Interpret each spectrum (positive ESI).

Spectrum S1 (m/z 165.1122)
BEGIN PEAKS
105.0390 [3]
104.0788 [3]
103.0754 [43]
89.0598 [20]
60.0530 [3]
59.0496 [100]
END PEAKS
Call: Likely Triethylene glycol monomethyl ether, COCCOCCOCCO (C7H16O4, [M+H]+). Eluted at 0.7 min.
Ranked candidates for C7H16O4 [M+H]+: Triethylene glycol monomethyl ether, COCCOCCOCCO, p=0.74; none of these, p=0.26

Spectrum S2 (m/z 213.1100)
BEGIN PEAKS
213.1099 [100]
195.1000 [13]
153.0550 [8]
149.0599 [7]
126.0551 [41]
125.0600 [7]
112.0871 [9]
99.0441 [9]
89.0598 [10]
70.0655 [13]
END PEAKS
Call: Precursor loses H2O to 195.1000. Small ions: 112.0871 C5H10N3+, 89.0598 C4H9O2+, 70.0655 C4H8N+. Formula: undetermined. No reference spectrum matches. Eluted at 0.6 min.

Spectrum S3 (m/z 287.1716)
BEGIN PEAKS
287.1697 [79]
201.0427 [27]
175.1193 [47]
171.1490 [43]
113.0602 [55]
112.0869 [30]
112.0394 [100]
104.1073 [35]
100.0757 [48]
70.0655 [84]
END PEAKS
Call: Small ions: 113.0602 C6H9O2+, 112.0394 C5H6NO2+, 70.0655 C4H8N+. Ranked ion formulas (unconfirmed): C12H23N4O4+, score 0.84. If right, neutral C12H22N4O4, [M+H]+. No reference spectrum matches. Eluted at 0.5 min.

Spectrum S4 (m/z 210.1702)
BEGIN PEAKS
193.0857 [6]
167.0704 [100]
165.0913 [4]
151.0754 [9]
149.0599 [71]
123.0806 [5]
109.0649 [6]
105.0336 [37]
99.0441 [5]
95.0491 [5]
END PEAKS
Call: Formula: undetermined. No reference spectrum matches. Eluted at 0.7 min.

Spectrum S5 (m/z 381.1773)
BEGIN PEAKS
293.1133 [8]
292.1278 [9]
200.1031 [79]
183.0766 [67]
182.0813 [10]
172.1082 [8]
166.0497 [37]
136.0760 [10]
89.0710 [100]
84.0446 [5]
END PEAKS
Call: Tentatively Ala-Gln-Tyr, CC(N)C(=O)NC(CCC(N)=O)C(=O)NC(Cc1ccc(O)cc1)C(=O)O or a related isomer (C17H24N4O6, [M+H]+). Eluted at 0.5 min.
Ranked candidates for C17H24N4O6 [M+H]+: Ala-Gln-Tyr, CC(N)C(=O)NC(CCC(N)=O)C(=O)NC(Cc1ccc(O)cc1)C(=O)O, p=0.66; none of these, p=0.34

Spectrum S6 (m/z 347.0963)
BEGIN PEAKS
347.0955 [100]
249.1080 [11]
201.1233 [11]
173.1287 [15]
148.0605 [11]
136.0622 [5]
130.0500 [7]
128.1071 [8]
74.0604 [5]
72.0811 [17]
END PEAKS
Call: Small ions: 130.0500 C5H8NO3+, 128.1071 C7H14NO+, 72.0811 C4H10N+. Formula: undetermined. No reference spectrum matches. Eluted at 0.3 min.

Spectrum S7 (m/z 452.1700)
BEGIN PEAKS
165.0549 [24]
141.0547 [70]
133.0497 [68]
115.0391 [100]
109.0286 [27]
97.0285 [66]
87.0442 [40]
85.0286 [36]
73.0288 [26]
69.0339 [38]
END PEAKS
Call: Small ions: 141.0547 C7H9O3+, 133.0497 C5H9O4+, 115.0391 C5H7O3+. Ranked ion formulas (unconfirmed): C25H26NO7+, score 0.79. If right, neutral C25H25NO7, [M+H]+. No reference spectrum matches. Eluted at 0.5 min.

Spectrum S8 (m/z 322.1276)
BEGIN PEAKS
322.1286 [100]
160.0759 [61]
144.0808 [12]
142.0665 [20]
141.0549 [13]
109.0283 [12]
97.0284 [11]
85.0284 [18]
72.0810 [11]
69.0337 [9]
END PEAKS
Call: Precursor loses C6H10O5 to 160.0759. Ion C16H20NO6+, likely [M+H]+ of C16H19NO6; structure open. Eluted at 0.4 min.

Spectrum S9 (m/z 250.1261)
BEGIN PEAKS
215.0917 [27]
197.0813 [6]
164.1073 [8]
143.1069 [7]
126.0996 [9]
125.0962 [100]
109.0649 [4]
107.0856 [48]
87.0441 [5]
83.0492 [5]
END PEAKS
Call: Small ions: 164.1073 C10H14NO+, 107.0856 C8H11+, 83.0492 C5H7O+. Ranked ion formulas (unconfirmed): C14H20NOS+, score 0.17. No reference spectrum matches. Eluted at 0.6 min.

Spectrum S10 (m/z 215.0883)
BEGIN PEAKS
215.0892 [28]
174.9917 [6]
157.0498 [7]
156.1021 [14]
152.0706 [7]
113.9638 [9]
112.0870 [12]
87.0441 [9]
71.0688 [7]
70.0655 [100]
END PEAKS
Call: Small ions: 157.0498 C7H9O4+, 87.0441 C4H7O2+. Formula: undetermined. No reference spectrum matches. Eluted at 0.4 min.

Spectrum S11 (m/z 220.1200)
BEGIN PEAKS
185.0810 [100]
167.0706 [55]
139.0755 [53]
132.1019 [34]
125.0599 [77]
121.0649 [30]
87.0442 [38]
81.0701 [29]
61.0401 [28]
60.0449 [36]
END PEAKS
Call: Small ions: 87.0442 C4H7O2+, 81.0701 C6H9+, 60.0449 C2H6NO+. Formula: undetermined. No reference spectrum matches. Eluted at 0.6 min.

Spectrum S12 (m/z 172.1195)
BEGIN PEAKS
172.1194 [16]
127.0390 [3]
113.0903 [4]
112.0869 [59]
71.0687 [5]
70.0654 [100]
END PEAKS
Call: Ion C6H14N5O+, likely [M+H]+ of C6H13N5O; structure open. Eluted at 0.3 min.

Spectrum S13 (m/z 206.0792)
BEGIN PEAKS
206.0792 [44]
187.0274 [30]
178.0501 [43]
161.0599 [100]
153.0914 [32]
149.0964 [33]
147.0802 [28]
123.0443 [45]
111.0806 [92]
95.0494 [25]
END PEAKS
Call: The ion is C9H13NNaO3+. This ion alone may not settle the call. Eluted at 0.7 min.

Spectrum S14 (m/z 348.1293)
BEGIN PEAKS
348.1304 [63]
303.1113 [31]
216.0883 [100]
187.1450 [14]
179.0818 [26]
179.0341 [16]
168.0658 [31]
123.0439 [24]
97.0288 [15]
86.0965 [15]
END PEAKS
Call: Precursor loses C5H8O4 to 216.0883. Likely Kinetin Riboside, OCC1OC(n2cnc3c(NCc4ccco4)ncnc32)C(O)C1O or a close isomer (C15H17N5O5, [M+H]+). Eluted at 0.5 min.
Ranked candidates for C15H17N5O5 [M+H]+: Kinetin Riboside, OCC1OC(n2cnc3c(NCc4ccco4)ncnc32)C(O)C1O, p=0.30; none of these, p=0.70

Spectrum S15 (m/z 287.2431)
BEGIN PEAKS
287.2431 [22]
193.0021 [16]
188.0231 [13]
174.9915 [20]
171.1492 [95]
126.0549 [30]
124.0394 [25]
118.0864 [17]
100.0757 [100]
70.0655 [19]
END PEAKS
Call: [M+H]+ of C14H30N4O2; best candidate, uncertain: N1,N12-Diacetylspermine, CC(=O)NCCCNCCCCNCCCNC(C)=O. This scan alone may not settle the call. Eluted at 0.3 min.
Ranked candidates for C14H30N4O2 [M+H]+: N1,N12-Diacetylspermine, CC(=O)NCCCNCCCCNCCCNC(C)=O, p=0.60; none of these, p=0.40

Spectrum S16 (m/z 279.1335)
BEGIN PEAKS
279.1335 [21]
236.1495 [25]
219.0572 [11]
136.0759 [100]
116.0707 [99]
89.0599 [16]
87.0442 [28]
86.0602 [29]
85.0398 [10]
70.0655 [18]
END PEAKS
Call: Tentatively tyrosyl-proline, NC(Cc1ccc(O)cc1)C(=O)N1CCCC1C(=O)O or a related isomer (C14H18N2O4, [M+H]+). Likely class: Carboxylic acids and derivatives. Eluted at 0.6 min.
Ranked candidates for C14H18N2O4 [M+H]+: tyrosyl-proline, NC(Cc1ccc(O)cc1)C(=O)N1CCCC1C(=O)O, p=0.43; NC(Cc1cccc(O)c1)C(=O)N1CCCC1C(=O)O (in silico), p=0.03; none of these, p=0.54

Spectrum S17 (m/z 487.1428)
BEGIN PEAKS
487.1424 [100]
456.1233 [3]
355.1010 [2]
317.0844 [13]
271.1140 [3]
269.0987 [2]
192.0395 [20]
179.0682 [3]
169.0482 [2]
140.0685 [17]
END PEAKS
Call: Precursor loses C5H8O4 to 355.1010. Ion formula probably C19H28NaO13+. Eluted at 0.6 min.

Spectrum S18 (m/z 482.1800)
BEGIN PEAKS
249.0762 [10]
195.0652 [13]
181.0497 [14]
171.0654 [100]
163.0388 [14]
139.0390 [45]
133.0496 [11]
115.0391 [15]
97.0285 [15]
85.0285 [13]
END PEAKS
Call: Small ions: 139.0390 C7H7O3+, 115.0391 C5H7O3+, 97.0285 C5H5O2+. Formula: undetermined. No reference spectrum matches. Eluted at 0.6 min.

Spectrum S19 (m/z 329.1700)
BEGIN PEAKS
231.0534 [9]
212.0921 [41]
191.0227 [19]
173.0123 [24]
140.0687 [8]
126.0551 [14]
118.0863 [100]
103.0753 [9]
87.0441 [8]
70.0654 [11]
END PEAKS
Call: Small ions: 126.0551 C6H8NO2+, 118.0863 C5H12NO2+, 70.0654 C4H8N+. Formula: undetermined. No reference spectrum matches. Eluted at 0.4 min.

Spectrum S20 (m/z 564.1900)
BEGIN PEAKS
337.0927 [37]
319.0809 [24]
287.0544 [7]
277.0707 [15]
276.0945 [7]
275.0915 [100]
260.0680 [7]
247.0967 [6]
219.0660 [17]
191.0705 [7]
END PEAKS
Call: Ion C23H34NO15+, likely [M+NH4]+ of C23H30O15; structure open. Eluted at 0.5 min.

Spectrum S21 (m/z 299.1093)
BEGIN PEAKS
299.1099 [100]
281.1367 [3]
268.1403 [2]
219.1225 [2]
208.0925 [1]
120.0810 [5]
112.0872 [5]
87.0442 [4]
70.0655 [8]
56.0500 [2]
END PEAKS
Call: Small ions: 112.0872 C5H10N3+, 87.0442 C4H7O2+, 70.0655 C4H8N+. Formula: undetermined. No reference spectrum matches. Eluted at 0.8 min.

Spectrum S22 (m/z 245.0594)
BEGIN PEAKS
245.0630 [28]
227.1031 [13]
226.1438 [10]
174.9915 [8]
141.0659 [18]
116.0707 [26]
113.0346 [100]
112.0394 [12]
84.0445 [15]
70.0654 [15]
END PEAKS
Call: Small ions: 141.0659 C6H9N2O2+, 116.0707 C5H10NO2+, 113.0346 C4H5N2O2+. Ranked ion formulas (unconfirmed): C9H13N2O4S+, score 0.47. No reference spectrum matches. Eluted at 0.3 min.

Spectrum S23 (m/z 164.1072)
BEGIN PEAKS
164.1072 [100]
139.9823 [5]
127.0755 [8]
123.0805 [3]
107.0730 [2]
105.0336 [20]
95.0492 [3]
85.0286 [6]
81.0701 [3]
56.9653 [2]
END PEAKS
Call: Precursor loses C3H9N to 105.0336. Ion C10H14NO+, likely [M+H]+ of C10H13NO; structure open. Eluted at 0.4 min.

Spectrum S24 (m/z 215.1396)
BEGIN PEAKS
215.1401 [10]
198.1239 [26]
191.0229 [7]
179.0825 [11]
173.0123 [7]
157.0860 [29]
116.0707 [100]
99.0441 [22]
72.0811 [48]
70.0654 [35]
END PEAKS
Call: Ion C10H19N2O3+, likely [M+H]+ of C10H18N2O3; structure open. Likely class: Carboxylic acids and derivatives. Eluted at 0.4 min.
Ranked candidates for C10H18N2O3 [M+H]+: Valylproline, CC(C)C(N)C(=O)N1CCCC1C(=O)O, p=0.21; none of these, p=0.79

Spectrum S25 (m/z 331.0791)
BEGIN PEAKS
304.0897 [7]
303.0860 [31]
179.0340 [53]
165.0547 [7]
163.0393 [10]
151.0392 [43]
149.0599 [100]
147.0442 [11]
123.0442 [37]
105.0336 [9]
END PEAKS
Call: Small ions: 123.0442 C7H7O2+. Formula: undetermined. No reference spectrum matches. Eluted at 0.5 min.

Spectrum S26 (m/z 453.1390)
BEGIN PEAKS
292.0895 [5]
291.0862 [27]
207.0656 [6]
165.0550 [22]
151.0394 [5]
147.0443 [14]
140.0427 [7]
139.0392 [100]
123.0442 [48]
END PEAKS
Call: Precursor loses C6H10O5 to 291.0862. Tentatively Catechin 7-O-glucopyranoside, OCC1OC(Oc2cc(O)c3c(c2)OC(c2ccc(O)c(O)c2)C(O)C3)C(O)C(O)C1O or a related isomer (C21H24O11, [M+H]+). Eluted at 0.8 min.
Ranked candidates for C21H24O11 [M+H]+: Catechin 7-O-glucopyranoside, OCC1OC(Oc2cc(O)c3c(c2)OC(c2ccc(O)c(O)c2)C(O)C3)C(O)C(O)C1O, p=0.50; Catechin-5-O-glucoside, OCC1OC(Oc2cc(O)cc3c2CC(O)C(c2ccc(O)c(O)c2)O3)C(O)C(O)C1O, p=0.17; Catechin 4'-O-glucopyranoside, OCC1OC(Oc2ccc(C3Oc4cc(O)cc(O)c4CC3O)cc2O)C(O)C(O)C1O, p=0.07; Catechin 3'-glucoside, OCC1OC(Oc2cc(C3Oc4cc(O)cc(O)c4CC3O)ccc2O)C(O)C(O)C1O, p=0.05; none of these, p=0.21

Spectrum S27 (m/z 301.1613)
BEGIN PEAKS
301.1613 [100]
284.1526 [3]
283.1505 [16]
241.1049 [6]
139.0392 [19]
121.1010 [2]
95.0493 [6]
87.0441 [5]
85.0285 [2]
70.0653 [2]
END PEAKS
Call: Precursor loses H2O to 283.1505. Small ions: 95.0493 C6H7O+, 87.0441 C4H7O2+, 70.0653 C4H8N+. Formula: undetermined. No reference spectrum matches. Eluted at 0.7 min.

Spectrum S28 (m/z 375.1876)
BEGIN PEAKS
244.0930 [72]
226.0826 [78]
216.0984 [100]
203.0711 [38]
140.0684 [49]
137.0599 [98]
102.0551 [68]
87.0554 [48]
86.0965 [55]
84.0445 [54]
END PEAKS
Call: Ion C15H27N4O7+, likely [M+H]+ of C15H26N4O7; structure open. This scan alone may not settle the call. Eluted at 0.8 min.
Ranked candidates for C15H26N4O7 [M+H]+: Asn-Glu-Ile, CCC(C)C(NC(=O)C(CCC(=O)O)NC(=O)C(N)CC(N)=O)C(=O)O, p=0.25; none of these, p=0.75

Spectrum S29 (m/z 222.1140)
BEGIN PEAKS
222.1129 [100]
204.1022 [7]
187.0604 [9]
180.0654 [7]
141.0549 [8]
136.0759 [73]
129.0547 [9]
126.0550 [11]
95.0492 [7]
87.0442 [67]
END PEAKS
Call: Ion C12H16NO3+, likely [M+H]+ of C12H15NO3; structure open. Eluted at 0.4 min.

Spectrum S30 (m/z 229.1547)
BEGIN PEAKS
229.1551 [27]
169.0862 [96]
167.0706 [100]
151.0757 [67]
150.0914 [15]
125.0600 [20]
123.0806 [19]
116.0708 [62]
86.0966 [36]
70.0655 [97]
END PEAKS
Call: Ion C11H21N2O3+, likely [M+H]+ of C11H20N2O3; structure open. Eluted at 0.8 min.

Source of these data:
Organism: Homo sapiens
Acquired on: Q Exactive
This injection: material: oral cavity swab; method: C18 reverse phase, positive ESI, Q Exactive; extract: ethanol-water (9:1); time: day 3
Keywords: SEED, untargeted metabolomics, fecal
MassIVE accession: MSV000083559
